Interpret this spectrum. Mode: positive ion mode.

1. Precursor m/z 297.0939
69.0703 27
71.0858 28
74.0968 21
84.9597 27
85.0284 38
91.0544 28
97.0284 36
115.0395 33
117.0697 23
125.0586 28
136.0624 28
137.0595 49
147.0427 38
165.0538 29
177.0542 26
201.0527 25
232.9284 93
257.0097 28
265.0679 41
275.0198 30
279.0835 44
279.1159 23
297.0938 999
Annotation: Best ion formula, uncertain: C12H18NaO7+. (p = 0.70). Observed at 1.4 min.
Peaks:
- 69.0703: C5H9+
- 71.0858: C5H11+
- 85.0284: C4H5O2+
- 91.0544: C7H7+
- 97.0284: C5H5O2+
- 115.0395: C5H7O3+
- 117.0697: C9H9+
- 165.0538: C9H9O3+
- 177.0542: C10H9O3+
- 265.0679: C11H14NaO6+
- 279.0835: C12H16NaO6+
- 297.0938: C12H18NaO7+ (precursor)

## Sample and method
Sample origin: Mus musculus
MS platform: Q Exactive
Study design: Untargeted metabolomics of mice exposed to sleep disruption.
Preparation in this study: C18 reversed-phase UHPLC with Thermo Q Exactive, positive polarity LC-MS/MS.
Strain: C57BL/6N
Method: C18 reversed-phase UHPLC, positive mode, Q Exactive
Treatment: sleep disruption (group not specified)
Title: ONR MouseStudy
